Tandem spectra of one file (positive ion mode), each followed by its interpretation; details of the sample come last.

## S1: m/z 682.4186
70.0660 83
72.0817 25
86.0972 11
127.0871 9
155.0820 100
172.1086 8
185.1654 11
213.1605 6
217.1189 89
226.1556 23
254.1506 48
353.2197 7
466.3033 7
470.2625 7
Low-mass fragments fit 172.1086 C7H14N3O2+, 155.0820 C7H11N2O2+, 127.0871 C6H11N2O+, 86.0972 C5H12N+. Eluted at 4.7 min.

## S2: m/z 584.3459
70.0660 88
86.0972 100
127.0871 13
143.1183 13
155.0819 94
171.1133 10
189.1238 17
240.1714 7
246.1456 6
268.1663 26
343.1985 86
Low-mass fragments fit 171.1133 C8H15N2O2+, 155.0819 C7H11N2O2+, 143.1183 C7H15N2O+, 127.0871 C6H11N2O+, 86.0972 C5H12N+. Possible markers: 86.0972 (leucine or isoleucine immonium). Eluted at 4.7 min.

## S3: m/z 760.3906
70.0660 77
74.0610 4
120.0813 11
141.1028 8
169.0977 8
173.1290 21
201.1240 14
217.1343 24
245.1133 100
Tentative composition C36H54N7O11+. Estimated probability 0.65. Eluted at 4.7 min.
Peaks:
- m/z 245.1133 C10H17N2O5+
- m/z 217.1343 C13H17N2O+
- m/z 201.1240 C9H17N2O3+
- m/z 173.1290 C8H17N2O2+
- m/z 169.0977 C8H13N2O2+
- m/z 141.1028 C7H13N2O+
- m/z 120.0813 C8H10N+
- m/z 74.0610 C3H8NO+
- m/z 70.0660 C4H8N+

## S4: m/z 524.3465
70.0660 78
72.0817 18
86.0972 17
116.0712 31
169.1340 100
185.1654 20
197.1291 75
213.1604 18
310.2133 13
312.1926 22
Tentatively CC(C)CC(NC(=O)C(N)C(C)C)C(=O)N1CCCC1C(=O)NC(C(=O)N1CCCC1C(=O)O)C(C)C or a related isomer (C26H45N5O6, [M+H]+). Estimated probability 0.61. Eluted at 4.7 min.
Structure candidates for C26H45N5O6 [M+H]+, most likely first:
- CC(C)CC(NC(=O)C(N)C(C)C)C(=O)N1CCCC1C(=O)NC(C(=O)N1CCCC1C(=O)O)C(C)C: 0.61
- CCC(C)C(NC(=O)C(N)C(C)C)C(=O)N1CCCC1C(=O)NC(C(=O)N1CCCC1C(=O)O)C(C)C (in silico): 0.03
- none of these: 0.36
Peaks:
- m/z 312.1926 C15H26N3O4+
- m/z 310.2133 C16H28N3O3+
- m/z 213.1604 C11H21N2O2+
- m/z 197.1291 C10H17N2O2+
- m/z 185.1654 C10H21N2O+
- m/z 169.1340 C9H17N2O+
- m/z 116.0712 C5H10NO2+
- m/z 86.0972 C5H12N+
- m/z 72.0817 C4H10N+
- m/z 70.0660 C4H8N+

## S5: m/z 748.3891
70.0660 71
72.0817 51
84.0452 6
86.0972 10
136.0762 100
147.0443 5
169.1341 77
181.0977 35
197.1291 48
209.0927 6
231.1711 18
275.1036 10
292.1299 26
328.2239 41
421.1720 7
Tentatively CC(C)CC(NC(=O)C(NC(=O)C1CCCN1C(=O)C(CCC(=O)O)NC(=O)C(CCC(N)=O)NC(=O)C(N)Cc1ccc(O)cc1)C(C)C)C(=O)O or a related isomer (C35H53N7O11, [M+H]+). Class: Carboxylic acids and derivatives. Estimated probability 0.54. Eluted at 4.7 min.
Structure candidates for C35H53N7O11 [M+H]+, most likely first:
- CC(C)CC(NC(=O)C(NC(=O)C1CCCN1C(=O)C(CCC(=O)O)NC(=O)C(CCC(N)=O)NC(=O)C(N)Cc1ccc(O)cc1)C(C)C)C(=O)O: 0.54
- none of these: 0.46
Peaks:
- m/z 328.2239 C16H30N3O4+
- m/z 292.1299 C14H18N3O4+
- m/z 275.1036 C14H15N2O4+
- m/z 231.1711 C11H23N2O3+
- m/z 209.0927 C10H13N2O3+
- m/z 197.1291 C10H17N2O2+
- m/z 181.0977 C9H13N2O2+
- m/z 169.1341 C9H17N2O+
- m/z 147.0443 C9H7O2+
- m/z 136.0762 C8H10NO+
- m/z 86.0972 C5H12N+
- m/z 84.0452 C4H6NO+
- m/z 72.0817 C4H10N+
- m/z 70.0660 C4H8N+

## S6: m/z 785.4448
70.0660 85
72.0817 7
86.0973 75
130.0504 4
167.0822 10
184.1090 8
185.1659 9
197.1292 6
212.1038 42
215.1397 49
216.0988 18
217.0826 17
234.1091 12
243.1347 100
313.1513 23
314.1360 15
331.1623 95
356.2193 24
Low-mass fragments fit 167.0822 C8H11N2O2+, 86.0973 C5H12N+. Possible markers: 86.0973 (leucine or isoleucine immonium). Eluted at 4.7 min.

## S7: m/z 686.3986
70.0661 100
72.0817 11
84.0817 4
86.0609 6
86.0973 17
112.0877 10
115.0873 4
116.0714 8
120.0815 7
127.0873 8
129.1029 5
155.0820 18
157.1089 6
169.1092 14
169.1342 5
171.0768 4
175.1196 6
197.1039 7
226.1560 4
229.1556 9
Tentative composition C33H52N9O7+. This scan alone may not settle the call. Estimated probability 0.75. Eluted at 4.7 min.
Peaks:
- m/z 229.1556 C11H21N2O3+
- m/z 226.1560 C11H20N3O2+
- m/z 197.1039 C8H13N4O2+
- m/z 175.1196 C6H15N4O2+
- m/z 171.0768 C7H11N2O3+
- m/z 169.1342 C9H17N2O+
- m/z 169.1092 C7H13N4O+
- m/z 157.1089 C6H13N4O+
- m/z 155.0820 C7H11N2O2+
- m/z 129.1029 C6H13N2O+
- m/z 127.0873 C6H11N2O+
- m/z 120.0815 C8H10N+
- m/z 116.0714 C5H10NO2+
- m/z 115.0873 C5H11N2O+
- m/z 112.0877 C5H10N3+
- m/z 86.0973 C5H12N+
- m/z 86.0609 C4H8NO+
- m/z 84.0817 C5H10N+
- m/z 72.0817 C4H10N+
- m/z 70.0661 C4H8N+

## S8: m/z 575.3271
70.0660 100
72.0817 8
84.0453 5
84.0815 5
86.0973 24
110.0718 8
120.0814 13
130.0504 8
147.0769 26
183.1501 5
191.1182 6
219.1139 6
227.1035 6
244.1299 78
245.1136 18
Low-mass fragments fit 147.0769 C5H11N2O3+, 130.0504 C5H8NO3+, 120.0814 C8H10N+, 110.0718 C5H8N3+, 86.0973 C5H12N+, 84.0815 C5H10N+. Possible markers: 86.0973 (leucine or isoleucine immonium). Eluted at 4.7 min.

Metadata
Sample origin: Akkermansia muciniphila
MS platform: Q Exactive
Preparation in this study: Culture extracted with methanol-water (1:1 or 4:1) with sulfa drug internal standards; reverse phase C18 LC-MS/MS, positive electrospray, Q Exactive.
Sample: treatment: chemical mixture added; time: 18 h; strain: ATCC BAA-835; method: C18 reverse phase, positive ESI, Q Exactive; extract: methanol-water 4:1
Title: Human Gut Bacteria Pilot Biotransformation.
